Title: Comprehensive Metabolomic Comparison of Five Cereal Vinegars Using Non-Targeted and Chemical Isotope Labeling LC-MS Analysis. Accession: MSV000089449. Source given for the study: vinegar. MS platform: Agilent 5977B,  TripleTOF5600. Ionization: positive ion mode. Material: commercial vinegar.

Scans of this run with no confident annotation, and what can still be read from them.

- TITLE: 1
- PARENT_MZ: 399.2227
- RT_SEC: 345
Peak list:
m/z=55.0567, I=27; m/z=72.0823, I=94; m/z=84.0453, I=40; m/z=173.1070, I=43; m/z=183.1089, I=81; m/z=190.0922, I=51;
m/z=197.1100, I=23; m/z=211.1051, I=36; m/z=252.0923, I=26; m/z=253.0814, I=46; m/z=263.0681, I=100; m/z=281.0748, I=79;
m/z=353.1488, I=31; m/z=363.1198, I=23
Tentative composition C18H31N4O6+. The call may need more than this one scan.

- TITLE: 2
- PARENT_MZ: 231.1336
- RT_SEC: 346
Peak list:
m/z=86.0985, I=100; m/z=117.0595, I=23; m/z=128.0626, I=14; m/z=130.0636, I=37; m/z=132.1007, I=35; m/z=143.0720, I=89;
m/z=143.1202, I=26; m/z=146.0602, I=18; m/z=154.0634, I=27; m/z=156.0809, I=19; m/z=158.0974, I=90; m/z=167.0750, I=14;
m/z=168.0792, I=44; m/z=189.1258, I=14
Formula: undetermined. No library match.

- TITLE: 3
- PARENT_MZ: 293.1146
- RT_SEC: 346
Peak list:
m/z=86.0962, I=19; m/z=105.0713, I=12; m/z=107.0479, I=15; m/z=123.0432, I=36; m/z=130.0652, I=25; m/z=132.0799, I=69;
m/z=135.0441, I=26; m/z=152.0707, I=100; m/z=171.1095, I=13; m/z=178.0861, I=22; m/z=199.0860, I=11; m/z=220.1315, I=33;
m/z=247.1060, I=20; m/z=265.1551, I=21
By mass alone: 130.0652 C9H8N+, 86.0962 C5H12N+. Formula: undetermined. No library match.

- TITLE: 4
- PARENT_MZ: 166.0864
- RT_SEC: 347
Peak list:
m/z=77.0393, I=54 <C6H5+ loss of C3H7NO2>; m/z=80.0506, I=61 <C5H6N+ loss of C4H6O2>; m/z=91.0536, I=28 <C7H7+ loss of C2H5NO2>; m/z=96.0808, I=31 <C6H10N+ loss of C3H2O2>; m/z=104.0508, I=57 <C7H6N+ loss of C2H6O2>; m/z=108.0411, I=35;
m/z=120.0424, I=100; m/z=120.0797, I=54; m/z=124.0752, I=41 <C7H10NO+ loss of C2H2O>; m/z=133.0515, I=78 <C8H7NO+•>; m/z=134.0607, I=35 <C8H8NO+ loss of CH4O>; m/z=146.0572, I=27;
m/z=148.0750, I=43 <C9H10NO+ loss of H2O>; m/z=166.0855, I=69 <C9H12NO2+ (precursor)>
C9H12NO2+; most likely C9H11NO2 as [M+H]+. No structure assigned. (p = 0.83)

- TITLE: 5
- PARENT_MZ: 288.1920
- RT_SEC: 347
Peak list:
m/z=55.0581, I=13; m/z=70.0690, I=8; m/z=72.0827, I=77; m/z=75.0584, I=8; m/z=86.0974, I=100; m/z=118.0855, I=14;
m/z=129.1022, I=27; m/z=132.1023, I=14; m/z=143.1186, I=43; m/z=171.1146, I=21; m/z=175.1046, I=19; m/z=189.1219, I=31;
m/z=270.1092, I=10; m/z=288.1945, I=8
By mass alone: 143.1186 C7H15N2O+, 118.0855 C5H12NO2+, 86.0974 C5H12N+. Formula: undetermined. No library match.

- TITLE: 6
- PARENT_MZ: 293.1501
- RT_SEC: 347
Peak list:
m/z=77.0408, I=12; m/z=86.0970, I=27 <C5H12N+>; m/z=107.0501, I=22 <C7H7O+>; m/z=123.0436, I=38 <C7H7O2+>; m/z=130.0674, I=18; m/z=132.0807, I=52 <C9H10N+>;
m/z=134.0575, I=9; m/z=135.0435, I=20 <C8H7O2+>; m/z=137.0586, I=9; m/z=152.0705, I=100 <C8H10NO2+>; m/z=178.0855, I=18 <C10H12NO2+>; m/z=220.1319, I=40;
m/z=265.1586, I=26; m/z=293.1535, I=18 <C15H21N2O4+ (precursor)>
C15H21N2O4+; most likely C15H20N2O4 as [M+H]+. No structure assigned. (p = 0.87)

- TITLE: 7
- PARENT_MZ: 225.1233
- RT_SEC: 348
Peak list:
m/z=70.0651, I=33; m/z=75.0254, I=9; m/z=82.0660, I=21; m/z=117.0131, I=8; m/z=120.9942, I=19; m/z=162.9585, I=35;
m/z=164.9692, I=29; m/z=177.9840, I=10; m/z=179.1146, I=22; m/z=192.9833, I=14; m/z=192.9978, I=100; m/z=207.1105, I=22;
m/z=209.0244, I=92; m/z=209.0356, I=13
The ion is C11H17N2O3+. Another ion of the same compound would help confirm this. Some main peaks are unassigned, so the spectrum may be mixed.

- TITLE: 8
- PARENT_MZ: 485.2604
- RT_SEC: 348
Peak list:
m/z=84.0457, I=13; m/z=86.0970, I=19 <C5H12N+>; m/z=129.0653, I=15 <C5H9N2O2+>; m/z=132.1018, I=18 <C6H14NO2+>; m/z=197.1285, I=100 <C10H17N2O2+>; m/z=225.1221, I=10 <C11H17N2O3+>;
m/z=243.1331, I=89 <C11H19N2O4+>
Tentative composition C22H37N4O8+. Likely class: Carboxylic acids and derivatives. (p = 0.90)

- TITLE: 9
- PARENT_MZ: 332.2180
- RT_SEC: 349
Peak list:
m/z=55.0586, I=5; m/z=56.0509, I=5; m/z=72.0828, I=20; m/z=74.0616, I=12; m/z=84.0448, I=4 <C4H6NO+>; m/z=101.0719, I=11 <C4H9N2O+>;
m/z=128.1072, I=19 <C7H14NO+>; m/z=129.1033, I=6 <C6H13N2O+>; m/z=155.1170, I=5 <C8H15N2O+>; m/z=173.1281, I=100 <C8H17N2O2+>; m/z=197.1290, I=5 <C10H17N2O2+>; m/z=201.1231, I=16 <C9H17N2O3+>
C15H30N3O5+; most likely C15H29N3O5 as [M+H]+. No structure assigned. (p = 0.97).
Chance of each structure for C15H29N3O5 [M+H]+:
- Thr-Val-Leu, CC(C)CC(NC(=O)C(NC(=O)C(N)C(C)O)C(C)C)C(=O)O: 0.21
- Thr-Val-Ile, CCC(C)C(NC(=O)C(NC(=O)C(N)C(C)O)C(C)C)C(=O)O: 0.09
- none of these: 0.70

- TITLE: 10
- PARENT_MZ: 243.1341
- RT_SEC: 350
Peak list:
m/z=56.0524, I=14; m/z=69.0724, I=18; m/z=84.0457, I=100; m/z=86.0974, I=65 <C5H12N+>; m/z=129.0655, I=22 <C5H9N2O2+>; m/z=132.1017, I=21 <C6H14NO2+>;
m/z=169.1343, I=5 <C9H17N2O+ loss of C2H2O3>; m/z=197.1285, I=35 <C10H17N2O2+ loss of CH2O2>
C11H19N2O4+; most likely C11H18N2O4 as [M+H]+. No structure assigned. Likely class: Carboxylic acids and derivatives. (p = 0.82).
Chance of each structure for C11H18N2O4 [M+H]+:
- 3-(5-butan-2-yl-3,6-dioxopiperazin-2-yl)propanoic acid, CCC(C)C1NC(=O)C(CCC(=O)O)NC1=O: 0.04
- PyroglutamylIsoleucine, CCC(C)C(NC(=O)C1CCC(=O)N1)C(=O)O: 0.04
- Pyroglutamylleucine, CC(C)CC(NC(=O)C1CCC(=O)N1)C(=O)O: 0.04
- none of these: 0.88

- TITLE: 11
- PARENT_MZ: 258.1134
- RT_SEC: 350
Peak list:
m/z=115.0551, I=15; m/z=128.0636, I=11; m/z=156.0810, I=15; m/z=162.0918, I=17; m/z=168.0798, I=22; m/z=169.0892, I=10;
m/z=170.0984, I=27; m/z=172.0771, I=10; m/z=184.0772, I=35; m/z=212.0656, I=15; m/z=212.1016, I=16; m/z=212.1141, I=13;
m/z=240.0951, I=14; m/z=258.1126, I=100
By mass alone: 156.0810 C11H10N+, 115.0551 C9H7+. Formula: undetermined. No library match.

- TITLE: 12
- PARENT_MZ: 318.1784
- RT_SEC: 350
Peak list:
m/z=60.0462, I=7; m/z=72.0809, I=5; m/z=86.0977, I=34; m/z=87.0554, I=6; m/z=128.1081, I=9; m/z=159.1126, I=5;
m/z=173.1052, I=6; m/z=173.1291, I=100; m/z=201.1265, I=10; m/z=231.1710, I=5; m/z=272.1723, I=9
By mass alone: 128.1081 C7H14NO+, 87.0554 C3H7N2O+, 86.0977 C5H12N+. Formula: undetermined. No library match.

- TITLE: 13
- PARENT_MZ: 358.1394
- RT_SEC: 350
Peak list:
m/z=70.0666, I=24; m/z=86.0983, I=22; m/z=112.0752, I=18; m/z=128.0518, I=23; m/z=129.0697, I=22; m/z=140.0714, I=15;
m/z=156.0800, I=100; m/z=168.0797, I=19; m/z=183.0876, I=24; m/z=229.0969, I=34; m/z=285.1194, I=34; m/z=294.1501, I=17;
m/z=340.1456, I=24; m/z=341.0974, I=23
Mass differences fit C5H7NO3 to 229.0969. By mass alone: 140.0714 C7H10NO2+, 129.0697 C10H9+. Formula: undetermined. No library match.

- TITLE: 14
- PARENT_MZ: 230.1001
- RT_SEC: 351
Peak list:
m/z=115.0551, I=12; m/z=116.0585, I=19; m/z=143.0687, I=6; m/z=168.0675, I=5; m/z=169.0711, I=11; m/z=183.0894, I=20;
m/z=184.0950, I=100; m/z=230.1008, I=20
The ion is C13H13N2O2+. The selected precursor is its M+1 isotope peak.

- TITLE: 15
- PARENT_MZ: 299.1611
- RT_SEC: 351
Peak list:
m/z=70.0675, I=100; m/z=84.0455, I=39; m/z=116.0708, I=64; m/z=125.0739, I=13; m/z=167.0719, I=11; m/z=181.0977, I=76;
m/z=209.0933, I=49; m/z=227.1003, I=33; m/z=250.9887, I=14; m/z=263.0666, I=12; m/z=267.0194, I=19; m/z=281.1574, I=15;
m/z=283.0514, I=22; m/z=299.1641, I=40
By mass alone: 116.0708 C5H10NO2+, 84.0455 C4H6NO+. Formula: undetermined. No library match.

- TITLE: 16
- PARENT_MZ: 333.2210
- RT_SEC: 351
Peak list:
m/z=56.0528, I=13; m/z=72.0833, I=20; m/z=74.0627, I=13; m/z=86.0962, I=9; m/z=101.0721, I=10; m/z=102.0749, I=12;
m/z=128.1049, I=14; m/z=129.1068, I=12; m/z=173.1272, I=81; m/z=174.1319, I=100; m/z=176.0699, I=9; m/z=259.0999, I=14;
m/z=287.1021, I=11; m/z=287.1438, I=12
Tentative composition C15H30N3O5+. The selected precursor is its M+1 isotope peak.

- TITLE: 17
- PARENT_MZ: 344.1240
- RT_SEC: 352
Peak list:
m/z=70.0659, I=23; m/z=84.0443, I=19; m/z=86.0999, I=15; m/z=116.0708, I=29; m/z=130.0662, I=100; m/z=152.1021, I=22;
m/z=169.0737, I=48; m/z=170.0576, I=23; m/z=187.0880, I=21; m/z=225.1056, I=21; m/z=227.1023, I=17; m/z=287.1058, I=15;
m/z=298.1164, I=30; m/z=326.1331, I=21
By mass alone: 130.0662 C9H8N+, 116.0708 C5H10NO2+, 84.0443 C4H6NO+, 70.0659 C4H8N+. Formula: undetermined. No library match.

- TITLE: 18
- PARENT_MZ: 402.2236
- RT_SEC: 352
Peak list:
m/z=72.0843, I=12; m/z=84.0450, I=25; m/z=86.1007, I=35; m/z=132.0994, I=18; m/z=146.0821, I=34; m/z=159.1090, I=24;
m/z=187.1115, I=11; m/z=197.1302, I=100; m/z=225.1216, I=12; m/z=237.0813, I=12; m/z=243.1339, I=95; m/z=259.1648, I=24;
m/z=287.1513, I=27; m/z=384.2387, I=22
By mass alone: 146.0821 C6H12NO3+, 84.0450 C4H6NO+. Formula: undetermined. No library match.

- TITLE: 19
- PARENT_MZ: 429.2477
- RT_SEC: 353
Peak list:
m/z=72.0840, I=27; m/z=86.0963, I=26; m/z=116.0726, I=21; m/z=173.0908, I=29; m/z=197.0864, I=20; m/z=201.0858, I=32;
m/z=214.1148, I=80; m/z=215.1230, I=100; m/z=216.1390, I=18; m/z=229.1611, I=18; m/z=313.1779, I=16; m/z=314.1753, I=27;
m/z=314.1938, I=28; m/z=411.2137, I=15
By mass alone: 86.0963 C5H12N+. Formula: undetermined. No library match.

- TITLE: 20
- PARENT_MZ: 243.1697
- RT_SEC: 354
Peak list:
m/z=56.0515, I=10; m/z=69.0692, I=10 <C5H9+>; m/z=84.0448, I=81 <C4H6NO+>; m/z=86.0969, I=100 <C5H12N+>; m/z=129.0687, I=13; m/z=132.1030, I=16 <C6H14NO2+>;
m/z=197.1286, I=22 <C10H17N2O2+ loss of C2H6O>
Tentative composition C12H23N2O3+. Likely class: Carboxylic acids and derivatives. (p = 0.83)

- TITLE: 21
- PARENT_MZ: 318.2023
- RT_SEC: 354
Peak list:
m/z=55.0578, I=4; m/z=60.0476, I=15; m/z=72.0830, I=25; m/z=86.0980, I=38; m/z=87.0558, I=9 <C3H7N2O+>; m/z=114.0922, I=9 <C6H12NO+>;
m/z=128.1085, I=11; m/z=159.1128, I=77 <C7H15N2O2+>; m/z=173.1282, I=100 <C8H17N2O2+>; m/z=187.1075, I=7 <C8H15N2O3+>; m/z=201.1215, I=14; m/z=231.1716, I=6 <C11H23N2O3+ loss of C3H5NO2>
[M+H]+ of C14H27N3O5; a weak lead is Ser-Val-Leu, CC(C)CC(NC(=O)C(NC(=O)C(N)CO)C(C)C)C(=O)O or something close to it. Likely class: Carboxylic acids and derivatives. A better scan would help confirm this. (p = 0.51).
Chance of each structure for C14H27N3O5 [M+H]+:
- Ser-Val-Ile, CCC(C)C(NC(=O)C(NC(=O)C(N)CO)C(C)C)C(=O)O: 0.18
- Ser-Val-Leu, CC(C)CC(NC(=O)C(NC(=O)C(N)CO)C(C)C)C(=O)O: 0.13
- Ser-Leu-Val, CC(C)CC(NC(=O)C(N)CO)C(=O)NC(C(=O)O)C(C)C: 0.06
- none of these: 0.63

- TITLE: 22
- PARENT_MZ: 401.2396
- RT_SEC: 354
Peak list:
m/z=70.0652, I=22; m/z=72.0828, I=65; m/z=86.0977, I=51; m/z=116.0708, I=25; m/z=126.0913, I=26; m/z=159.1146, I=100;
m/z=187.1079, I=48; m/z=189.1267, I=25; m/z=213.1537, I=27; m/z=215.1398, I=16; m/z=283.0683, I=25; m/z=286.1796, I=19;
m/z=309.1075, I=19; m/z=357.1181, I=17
By mass alone: 116.0708 C5H10NO2+, 86.0977 C5H12N+, 70.0652 C4H8N+. Formula: undetermined. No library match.

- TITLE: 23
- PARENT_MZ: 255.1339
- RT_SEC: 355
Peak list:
m/z=70.0678, I=30; m/z=84.0818, I=51 <C5H10N+>; m/z=115.0561, I=12; m/z=117.0588, I=11; m/z=130.0892, I=20; m/z=132.0463, I=19;
m/z=132.0789, I=21; m/z=142.0645, I=17 <C10H8N+>; m/z=147.0914, I=24 <C9H11N2+>; m/z=160.0751, I=39 <C10H10NO+ loss of C2H9NO3>; m/z=165.1018, I=15 <C9H13N2O+ loss of C3H6O3>; m/z=181.1340, I=100 <C10H17N2O+ loss of C2H2O3>;
m/z=209.1298, I=16 <C11H17N2O2+ loss of CH2O2>; m/z=237.1292, I=13
Tentative composition C12H19N2O4+. (p = 0.63)

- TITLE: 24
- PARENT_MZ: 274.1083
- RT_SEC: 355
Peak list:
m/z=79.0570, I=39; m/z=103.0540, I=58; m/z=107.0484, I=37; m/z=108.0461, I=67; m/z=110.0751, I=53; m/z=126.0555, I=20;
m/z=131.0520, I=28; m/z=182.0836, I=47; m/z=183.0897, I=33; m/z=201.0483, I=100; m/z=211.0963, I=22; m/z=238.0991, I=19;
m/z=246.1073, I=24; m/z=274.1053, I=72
By mass alone: 126.0555 C6H8NO2+, 103.0540 C8H7+. Formula: undetermined. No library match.

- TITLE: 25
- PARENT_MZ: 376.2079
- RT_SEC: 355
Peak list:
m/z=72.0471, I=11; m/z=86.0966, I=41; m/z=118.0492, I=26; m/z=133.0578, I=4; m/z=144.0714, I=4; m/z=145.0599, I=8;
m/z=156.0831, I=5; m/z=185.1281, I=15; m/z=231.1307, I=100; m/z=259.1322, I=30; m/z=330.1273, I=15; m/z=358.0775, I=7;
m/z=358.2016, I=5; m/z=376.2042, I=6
By mass alone: 145.0599 C5H9N2O3+, 118.0492 C4H8NO3+, 86.0966 C5H12N+. Formula: undetermined. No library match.

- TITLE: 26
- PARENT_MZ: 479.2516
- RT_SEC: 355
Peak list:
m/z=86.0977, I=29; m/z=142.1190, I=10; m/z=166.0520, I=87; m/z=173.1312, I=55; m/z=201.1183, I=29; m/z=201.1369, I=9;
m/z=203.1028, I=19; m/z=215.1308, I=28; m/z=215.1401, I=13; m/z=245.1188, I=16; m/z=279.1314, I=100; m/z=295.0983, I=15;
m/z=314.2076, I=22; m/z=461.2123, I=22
By mass alone: 86.0977 C5H12N+. Formula: undetermined. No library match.

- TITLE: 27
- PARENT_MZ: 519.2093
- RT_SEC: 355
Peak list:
m/z=70.0670, I=20; m/z=84.0438, I=8 <C4H6NO+>; m/z=116.0706, I=74 <C5H10NO2+>; m/z=119.0511, I=9; m/z=136.0765, I=100 <C8H10NO+>; m/z=167.0692, I=7;
m/z=195.0625, I=8 <C5H11N2O6+>; m/z=241.0766, I=15; m/z=279.1122, I=6 <C17H15N2O2+>; m/z=279.1328, I=45 <C14H19N2O4+>; m/z=281.0504, I=16 <C10H9N4O6+>; m/z=293.1125, I=5 <C14H17N2O5+>;
m/z=376.1449, I=10; m/z=404.1502, I=18 <C22H20N4O4+•>
C24H31N4O9+; most likely C24H30N4O9 as [M+H]+. No structure assigned. (p = 0.89).
Chance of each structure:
- O=C(O)CCC(NC(=O)C1CCC(=O)N1)C(=O)NC(Cc1ccc(O)cc1)C(=O)N1CCCC1C(=O)O as [M+H]+ (in silico): 0.09
- NC(CCC(=O)O)C(=O)NC(CCC(=O)O)C(=O)NC(Cc1ccc(O)cc1)C(=O)N1CCCC1C(=O)O as [M+H-H2O]+ (in silico): 0.03
- none of these: 0.88

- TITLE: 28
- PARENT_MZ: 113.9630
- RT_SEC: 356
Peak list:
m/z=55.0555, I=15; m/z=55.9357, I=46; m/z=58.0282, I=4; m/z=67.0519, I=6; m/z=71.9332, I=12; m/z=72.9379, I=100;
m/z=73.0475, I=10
Reads as inorganic or metal-containing ion. (p = 0.80)

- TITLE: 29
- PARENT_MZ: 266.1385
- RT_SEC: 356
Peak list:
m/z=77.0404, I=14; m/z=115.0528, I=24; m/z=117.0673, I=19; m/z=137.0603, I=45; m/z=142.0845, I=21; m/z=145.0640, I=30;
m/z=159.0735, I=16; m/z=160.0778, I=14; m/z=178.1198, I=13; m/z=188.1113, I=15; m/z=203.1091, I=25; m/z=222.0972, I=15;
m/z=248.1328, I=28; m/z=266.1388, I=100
Tentative composition C14H20NO4+.
